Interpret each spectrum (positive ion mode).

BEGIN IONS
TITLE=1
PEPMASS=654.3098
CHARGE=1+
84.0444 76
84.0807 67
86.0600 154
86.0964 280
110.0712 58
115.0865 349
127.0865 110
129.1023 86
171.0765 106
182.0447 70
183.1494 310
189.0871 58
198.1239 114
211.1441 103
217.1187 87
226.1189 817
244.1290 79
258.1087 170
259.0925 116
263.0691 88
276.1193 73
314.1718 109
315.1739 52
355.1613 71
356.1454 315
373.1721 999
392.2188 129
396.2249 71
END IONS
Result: Ion C28H44N7O11+, likely [M+H]+ of C28H43N7O11; structure open. Likely class: Polypeptides. It comes off at 196 s.
Assigned peaks: 396.2249 = C18H30N5O5+ | 392.2188 = C20H30N3O5+ | 276.1193 = C10H18N3O6+ | 259.0925 = C10H15N2O6+ | 258.1087 = C10H16N3O5+ | 244.1290 = C10H18N3O4+ | 226.1189 = C10H16N3O3+ | 217.1187 = C9H17N2O4+ | 211.1441 = C11H19N2O2+ | 198.1239 = C9H16N3O2+ | 189.0871 = C7H13N2O4+ | 183.1494 = C10H19N2O+ | 182.0447 = C8H8NO4+ | 171.0765 = C7H11N2O3+ | 129.1023 = C6H13N2O+ | 127.0865 = C6H11N2O+ | 115.0865 = C5H11N2O+ | 110.0712 = C5H8N3+ | 86.0964 = C5H12N+ | 86.0600 = C4H8NO+ | 84.0807 = C5H10N+ | 84.0444 = C4H6NO+

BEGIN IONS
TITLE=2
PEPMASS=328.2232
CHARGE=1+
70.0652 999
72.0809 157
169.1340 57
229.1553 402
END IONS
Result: [M+H]+ of C16H29N3O4; a weak lead is Diprotin B, CC(C)CC(NC(=O)C1CCCN1C(=O)C(N)C(C)C)C(=O)O or something close to it. It comes off at 197 s.
Ranked candidates for C16H29N3O4 [M+H]+: Diprotin B, CC(C)CC(NC(=O)C1CCCN1C(=O)C(N)C(C)C)C(=O)O: 30% | CCC(C)C(NC(=O)C1CCCN1C(=O)C(N)C(C)C)C(=O)O: 11% | none of these: 59%
Assigned peaks: 229.1553 = C11H21N2O3+ (C5H9NO lost) | 169.1340 = C9H17N2O+ (C7H13NO3 lost) | 72.0809 = C4H10N+ | 70.0652 = C4H8N+

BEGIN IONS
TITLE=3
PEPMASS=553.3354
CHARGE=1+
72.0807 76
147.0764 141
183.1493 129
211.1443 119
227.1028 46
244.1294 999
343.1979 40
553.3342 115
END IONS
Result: [M+H]+ of C26H44N6O7; a weak lead is CC(C)CC(N)C(=O)N1CCCC1C(=O)NC(C(=O)N1CCCC1C(=O)NC(CCC(N)=O)C(=O)O)C(C)C or something close to it. It comes off at 197 s.
Ranked candidates for C26H44N6O7 [M+H]+: CC(C)CC(N)C(=O)N1CCCC1C(=O)NC(C(=O)N1CCCC1C(=O)NC(CCC(N)=O)C(=O)O)C(C)C: 53% | CCC(C)C(N)C(=O)N1CCCC1C(=O)NC(C(=O)N1CCCC1C(=O)NC(CCC(N)=O)C(=O)O)C(C)C (in silico): 7% | none of these: 40%
Assigned peaks: 553.3342 = precursor | 343.1979 = C15H27N4O5+ | 244.1294 = C10H18N3O4+ | 227.1028 = C10H15N2O4+ | 211.1443 = C11H19N2O2+ | 183.1493 = C10H19N2O+ | 147.0764 = C5H11N2O3+ | 72.0807 = C4H10N+

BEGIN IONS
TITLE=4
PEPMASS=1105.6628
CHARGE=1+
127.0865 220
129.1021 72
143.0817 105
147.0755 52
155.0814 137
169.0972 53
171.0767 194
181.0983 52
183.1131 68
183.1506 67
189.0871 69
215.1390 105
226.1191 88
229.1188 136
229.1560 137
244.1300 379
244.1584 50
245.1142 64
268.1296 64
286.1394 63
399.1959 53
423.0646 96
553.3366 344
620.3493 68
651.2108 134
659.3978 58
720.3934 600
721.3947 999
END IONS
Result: The ion is C52H89N12O14+. This scan alone may not settle the call. It comes off at 197 s.
Ranked candidates for C26H44N6O7 [2M+H]+: CC(C)CC(N)C(=O)N1CCCC1C(=O)NC(C(=O)N1CCCC1C(=O)NC(CCC(N)=O)C(=O)O)C(C)C: 29% | CCC(C)C(N)C(=O)N1CCCC1C(=O)NC(C(=O)N1CCCC1C(=O)NC(CCC(N)=O)C(=O)O)C(C)C (in silico): 5% | none of these: 66%
Assigned peaks: 651.2108 = C24H31N10O12+ | 286.1394 = C12H20N3O5+ | 226.1191 = C10H16N3O3+ | 215.1390 = C10H19N2O3+ | 189.0871 = C7H13N2O4+ | 183.1131 = C9H15N2O2+ | 171.0767 = C7H11N2O3+ | 169.0972 = C8H13N2O2+ | 155.0814 = C7H11N2O2+ | 143.0817 = C6H11N2O2+ | 129.1021 = C6H13N2O+ | 127.0865 = C6H11N2O+

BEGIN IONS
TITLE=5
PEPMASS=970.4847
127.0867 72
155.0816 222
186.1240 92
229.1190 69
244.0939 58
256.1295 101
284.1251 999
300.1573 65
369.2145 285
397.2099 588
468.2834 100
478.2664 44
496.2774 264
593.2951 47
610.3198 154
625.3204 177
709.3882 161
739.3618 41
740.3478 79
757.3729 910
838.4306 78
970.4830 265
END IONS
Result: Fragments with one fitting formula: 155.0816 C7H11N2O2+, 127.0867 C6H11N2O+. It comes off at 198 s.

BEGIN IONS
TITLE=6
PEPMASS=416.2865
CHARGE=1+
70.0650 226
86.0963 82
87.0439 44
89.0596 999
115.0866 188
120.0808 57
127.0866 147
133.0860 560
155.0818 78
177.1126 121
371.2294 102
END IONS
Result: Best ion formula, uncertain: C18H42NO9+. Likely class: Organooxygen compounds. It comes off at 198 s.
Assigned peaks: 177.1126 = C8H17O4+ | 89.0596 = C4H9O2+ | 87.0439 = C4H7O2+

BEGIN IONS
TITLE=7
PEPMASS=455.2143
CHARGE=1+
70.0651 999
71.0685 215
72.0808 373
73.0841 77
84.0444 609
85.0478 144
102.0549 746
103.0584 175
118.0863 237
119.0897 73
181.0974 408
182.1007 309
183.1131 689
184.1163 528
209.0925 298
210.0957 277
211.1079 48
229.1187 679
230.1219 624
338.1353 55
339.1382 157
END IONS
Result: Ion C20H31N4O8+, likely [M+H]+ of C20H30N4O8; structure open. It comes off at 198 s.
Assigned peaks: 338.1353 = C15H20N3O6+ (C5H11NO2 lost) | 229.1187 = C10H17N2O4+ | 211.1079 = C10H15N2O3+ | 209.0925 = C10H13N2O3+ | 183.1131 = C9H15N2O2+ | 181.0974 = C9H13N2O2+ | 118.0863 = C5H12NO2+ | 102.0549 = C4H8NO2+ | 84.0444 = C4H6NO+ | 72.0808 = C4H10N+ | 70.0651 = C4H8N+

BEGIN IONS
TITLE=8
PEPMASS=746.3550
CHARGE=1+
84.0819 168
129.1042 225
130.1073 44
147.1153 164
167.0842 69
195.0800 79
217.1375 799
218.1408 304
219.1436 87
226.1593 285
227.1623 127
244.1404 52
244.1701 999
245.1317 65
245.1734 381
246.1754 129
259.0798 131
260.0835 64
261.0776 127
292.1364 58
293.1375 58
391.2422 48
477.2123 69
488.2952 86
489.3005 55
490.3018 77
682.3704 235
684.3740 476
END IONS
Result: Ion C35H52N7O9S+, likely [M+H]+ of C35H51N7O9S; structure open. It comes off at 199 s.
Ranked candidates for C35H51N7O9S [M+H]+: CS(=O)CCC(NC(=O)C1CCC(=O)N1)C(=O)N1CCCC1C(=O)NC(Cc1ccccc1)C(=O)N1CCCC1C(=O)NC(CCCCN)C(=O)O (in silico): 20% | none of these: 80%
Assigned peaks: 684.3740 = C34H50N7O8+ (CH2OS lost) | 682.3704 = C35H50N6O8+• | 244.1701 = C16H22NO+ | 244.1404 = C9H18N5O3+ | 226.1593 = C16H20N+ | 217.1375 = C10H21N2OS+ | 167.0842 = C5H15N2O2S+

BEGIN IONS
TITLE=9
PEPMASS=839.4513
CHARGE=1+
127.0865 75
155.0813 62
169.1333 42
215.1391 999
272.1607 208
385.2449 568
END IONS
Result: Fragments with one fitting formula: 155.0813 C7H11N2O2+, 127.0865 C6H11N2O+. It comes off at 199 s.

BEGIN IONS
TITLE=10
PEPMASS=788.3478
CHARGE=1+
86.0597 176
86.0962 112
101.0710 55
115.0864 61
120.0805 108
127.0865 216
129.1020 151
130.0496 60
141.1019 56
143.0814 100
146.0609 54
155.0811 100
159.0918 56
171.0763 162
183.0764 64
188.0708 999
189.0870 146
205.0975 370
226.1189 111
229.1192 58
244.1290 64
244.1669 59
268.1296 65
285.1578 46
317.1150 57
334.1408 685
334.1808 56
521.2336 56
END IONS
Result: Fragments with one fitting formula: 171.0763 C7H11N2O3+, 159.0918 C10H11N2+, 143.0814 C6H11N2O2+, 130.0496 C5H8NO3+, 127.0865 C6H11N2O+, 120.0805 C8H10N+, 115.0864 C5H11N2O+, 101.0710 C4H9N2O+, 86.0962 C5H12N+, 86.0597 C4H8NO+. It comes off at 200 s.

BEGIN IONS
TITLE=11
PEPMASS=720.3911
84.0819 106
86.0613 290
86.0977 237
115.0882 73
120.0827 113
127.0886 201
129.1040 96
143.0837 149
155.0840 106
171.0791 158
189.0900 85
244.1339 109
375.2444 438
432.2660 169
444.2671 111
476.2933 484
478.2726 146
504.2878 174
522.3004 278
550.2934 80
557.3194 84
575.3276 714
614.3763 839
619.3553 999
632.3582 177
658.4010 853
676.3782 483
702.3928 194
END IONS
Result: Ion C32H55N7NaO10+, likely [M+Na]+ of C32H55N7O10; structure open. This scan alone may not settle the call. It comes off at 200 s.
Assigned peaks: 676.3782 = C31H53N6NaO9+• | 632.3582 = C25H51N7NaO10+ (C7H4 lost) | 375.2444 = C25H31N2O+ | 244.1339 = C15H18NO2+

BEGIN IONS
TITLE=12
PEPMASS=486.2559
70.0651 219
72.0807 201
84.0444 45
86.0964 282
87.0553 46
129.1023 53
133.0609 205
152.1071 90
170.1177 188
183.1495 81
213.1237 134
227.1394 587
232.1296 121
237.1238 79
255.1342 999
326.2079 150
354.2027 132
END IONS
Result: Ion C21H36N5O8+, likely [M+H]+ of C21H35N5O8; structure open. It comes off at 201 s.
Assigned peaks: 354.2027 = C17H28N3O5+ (C4H8N2O3 lost) | 326.2079 = C16H28N3O4+ (C5H8N2O4 lost) | 255.1342 = C12H19N2O4+ | 237.1238 = C12H17N2O3+ | 232.1296 = C9H18N3O4+ | 227.1394 = C11H19N2O3+ | 213.1237 = C10H17N2O3+ | 183.1495 = C10H19N2O+ | 170.1177 = C9H16NO2+ | 152.1071 = C9H14NO+ | 133.0609 = C4H9N2O3+ | 129.1023 = C6H13N2O+ | 87.0553 = C3H7N2O+ | 86.0964 = C5H12N+ | 84.0444 = C4H6NO+ | 72.0807 = C4H10N+ | 70.0651 = C4H8N+

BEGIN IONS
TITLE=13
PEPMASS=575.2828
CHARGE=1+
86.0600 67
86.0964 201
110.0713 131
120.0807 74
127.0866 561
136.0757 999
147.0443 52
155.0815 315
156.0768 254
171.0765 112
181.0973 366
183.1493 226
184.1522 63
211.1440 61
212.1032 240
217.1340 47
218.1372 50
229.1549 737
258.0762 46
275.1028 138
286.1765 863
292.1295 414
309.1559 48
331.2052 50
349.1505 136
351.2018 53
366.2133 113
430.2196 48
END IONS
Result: Best ion formula, uncertain: C27H39N6O8+. It comes off at 201 s.
Assigned peaks: 430.2196 = C19H32N3O8+ (C8H7N3 lost) | 349.1505 = C16H21N4O5+ | 309.1559 = C14H21N4O4+ | 292.1295 = C14H18N3O4+ | 286.1765 = C13H24N3O4+ | 275.1028 = C14H15N2O4+ | 258.0762 = C14H12NO4+ | 229.1549 = C11H21N2O3+ | 217.1340 = C13H17N2O+ | 212.1032 = C9H14N3O3+ | 211.1440 = C11H19N2O2+ | 183.1493 = C10H19N2O+ | 181.0973 = C9H13N2O2+ | 171.0765 = C7H11N2O3+ | 156.0768 = C6H10N3O2+ | 155.0815 = C7H11N2O2+ | 147.0443 = C9H7O2+ | 136.0757 = C8H10NO+ | 127.0866 = C6H11N2O+ | 120.0807 = C8H10N+ | 110.0713 = C5H8N3+ | 86.0964 = C5H12N+ | 86.0600 = C4H8NO+

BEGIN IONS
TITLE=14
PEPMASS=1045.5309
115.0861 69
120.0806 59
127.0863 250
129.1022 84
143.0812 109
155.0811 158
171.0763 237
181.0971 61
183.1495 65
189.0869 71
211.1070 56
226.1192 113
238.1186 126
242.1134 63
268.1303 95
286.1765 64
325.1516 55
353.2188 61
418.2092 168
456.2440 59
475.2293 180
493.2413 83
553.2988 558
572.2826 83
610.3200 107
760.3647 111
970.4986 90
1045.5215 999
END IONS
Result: Neutral losses: C2H5NO2 to 970.4986. Fragments with one fitting formula: 171.0763 C7H11N2O3+, 143.0812 C6H11N2O2+, 129.1022 C6H13N2O+, 120.0806 C8H10N+, 115.0861 C5H11N2O+. It comes off at 201 s.

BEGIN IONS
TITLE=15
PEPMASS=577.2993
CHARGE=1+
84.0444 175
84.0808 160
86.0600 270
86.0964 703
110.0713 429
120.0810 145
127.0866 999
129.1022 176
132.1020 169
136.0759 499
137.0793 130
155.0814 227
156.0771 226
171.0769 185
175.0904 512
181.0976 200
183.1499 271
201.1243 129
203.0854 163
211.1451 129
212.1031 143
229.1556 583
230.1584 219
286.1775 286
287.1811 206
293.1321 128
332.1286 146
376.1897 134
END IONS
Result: Fragments with one fitting formula: 171.0769 C7H11N2O3+, 156.0771 C6H10N3O2+, 155.0814 C7H11N2O2+, 136.0759 C8H10NO+, 132.1020 C6H14NO2+, 129.1022 C6H13N2O+, 127.0866 C6H11N2O+, 120.0810 C8H10N+, 110.0713 C5H8N3+, 86.0964 C5H12N+, 86.0600 C4H8NO+, 84.0808 C5H10N+, 84.0444 C4H6NO+. Often a marker: 136.0759 (tyrosine immonium), 110.0713 (histidine immonium), 86.0964 (leucine or isoleucine immonium); isomers are possible. It comes off at 202 s.

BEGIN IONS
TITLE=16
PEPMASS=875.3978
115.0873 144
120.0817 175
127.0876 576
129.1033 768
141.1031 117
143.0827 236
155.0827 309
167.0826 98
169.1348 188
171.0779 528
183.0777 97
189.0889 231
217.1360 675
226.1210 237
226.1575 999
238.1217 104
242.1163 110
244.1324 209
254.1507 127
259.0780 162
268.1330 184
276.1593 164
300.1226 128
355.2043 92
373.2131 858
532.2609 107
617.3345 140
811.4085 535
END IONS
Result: Fragments with one fitting formula: 115.0873 C5H11N2O+. It comes off at 202 s.

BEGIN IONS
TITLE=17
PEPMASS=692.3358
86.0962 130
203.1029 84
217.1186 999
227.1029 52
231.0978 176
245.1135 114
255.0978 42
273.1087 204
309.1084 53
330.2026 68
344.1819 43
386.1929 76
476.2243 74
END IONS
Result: Fragments with one fitting formula: 86.0962 C5H12N+. It comes off at 202 s.

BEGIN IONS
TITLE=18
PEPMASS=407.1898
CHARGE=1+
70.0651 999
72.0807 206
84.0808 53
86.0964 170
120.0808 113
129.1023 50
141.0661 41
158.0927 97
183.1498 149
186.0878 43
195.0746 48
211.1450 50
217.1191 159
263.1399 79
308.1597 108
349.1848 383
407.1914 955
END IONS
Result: Fragments with one fitting formula: 158.0927 C6H12N3O2+, 129.1023 C6H13N2O+, 120.0808 C8H10N+, 86.0964 C5H12N+, 84.0808 C5H10N+, 72.0807 C4H10N+, 70.0651 C4H8N+. Often a marker: 86.0964 (leucine or isoleucine immonium), 70.0651 (proline immonium); isomers are possible. Formula candidates: C14H27N6O8+ (score 0.15, explains 90%). It comes off at 202 s.

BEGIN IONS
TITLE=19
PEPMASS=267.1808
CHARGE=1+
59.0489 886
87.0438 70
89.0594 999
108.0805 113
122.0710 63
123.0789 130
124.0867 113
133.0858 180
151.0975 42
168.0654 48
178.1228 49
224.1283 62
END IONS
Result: Ion C12H27O6+, likely [M+H]+ of C12H26O6; structure open. This scan alone may not settle the call. It comes off at 203 s.
Assigned peaks: 151.0975 = C6H15O4+ (C6H12O2 lost) | 89.0594 = C4H9O2+ (C8H18O4 lost) | 87.0438 = C4H7O2+ (C8H20O4 lost) | 59.0489 = C3H7O+

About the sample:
Species: Escherichia coli
Acquired on: Orbitrap ID-X
Medium: M20
Method: Orbitrap ID-X LC-MS/MS
Extract: XAD resin
Project: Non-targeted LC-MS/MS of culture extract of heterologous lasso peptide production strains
